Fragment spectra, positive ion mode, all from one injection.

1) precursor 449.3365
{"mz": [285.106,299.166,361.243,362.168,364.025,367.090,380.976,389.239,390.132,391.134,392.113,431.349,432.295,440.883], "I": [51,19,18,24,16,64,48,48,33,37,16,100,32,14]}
Ion formula probably C26H45N2O4+. This scan alone may not settle the call. Some main peaks are unassigned, so the spectrum may be mixed. Observed at 29.7 min.

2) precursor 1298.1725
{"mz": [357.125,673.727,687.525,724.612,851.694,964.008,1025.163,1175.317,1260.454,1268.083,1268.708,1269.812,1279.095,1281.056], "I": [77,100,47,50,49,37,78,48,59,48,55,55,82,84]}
Ion formula probably C90H153O4+. Another ion of the same compound would help confirm this. Observed at 29.3 min.

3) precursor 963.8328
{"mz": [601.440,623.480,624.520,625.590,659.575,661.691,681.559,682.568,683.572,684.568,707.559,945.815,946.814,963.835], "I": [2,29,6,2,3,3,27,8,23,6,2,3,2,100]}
The ion is C61H112NaO6+. This scan alone may not settle the call. Observed at 29.4 min.

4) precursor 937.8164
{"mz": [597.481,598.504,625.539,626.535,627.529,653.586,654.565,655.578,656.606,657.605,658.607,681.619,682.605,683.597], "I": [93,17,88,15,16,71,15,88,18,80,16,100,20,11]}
Ion C59H110NaO6+, likely [M+Na]+ of C59H110O6; structure open. Class: Glycerolipids. This scan alone may not settle the call. Confidence 0.87. Observed at 29.4 min.
Peaks: 681.619 = C46H81O3+; 657.605 = C40H81O6+

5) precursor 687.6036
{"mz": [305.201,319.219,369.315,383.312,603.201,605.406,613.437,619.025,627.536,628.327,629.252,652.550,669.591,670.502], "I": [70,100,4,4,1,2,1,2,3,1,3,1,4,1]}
Ion formula probably C46H80NaO2+. This scan alone may not settle the call. Some main peaks are unassigned, so the spectrum may be mixed. Observed at 29.5 min.

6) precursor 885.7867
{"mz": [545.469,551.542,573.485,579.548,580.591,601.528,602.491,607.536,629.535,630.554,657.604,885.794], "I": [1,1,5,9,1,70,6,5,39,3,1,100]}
Ion formula probably C57H105O6+. This scan alone may not settle the call. Some main peaks are unassigned, so the spectrum may be mixed. Observed at 29.3 min.

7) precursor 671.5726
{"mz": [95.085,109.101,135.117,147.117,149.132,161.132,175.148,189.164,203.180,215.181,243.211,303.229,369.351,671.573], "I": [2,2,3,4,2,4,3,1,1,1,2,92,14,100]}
A weak lead: CE 18:2, C45H76O2, [M+Na]+. Confidence 0.58. Observed at 29.5 min.
Peaks: 671.573 = C45H76NaO2+ (precursor); 369.351 = C27H45+; 303.229 = C18H32NaO2+; 161.132 = C12H17+; 147.117 = C11H15+

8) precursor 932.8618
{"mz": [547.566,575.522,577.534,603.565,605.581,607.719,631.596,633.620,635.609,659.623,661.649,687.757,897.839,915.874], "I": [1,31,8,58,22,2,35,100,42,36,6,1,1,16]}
Ion formula probably C59H114NO6+. Observed at 29.3 min.

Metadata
Mass spectrometer: LTQ Velos ETD
Method: LC-MS/MS lipidomics positive mode
Run type: pooled QC
Project: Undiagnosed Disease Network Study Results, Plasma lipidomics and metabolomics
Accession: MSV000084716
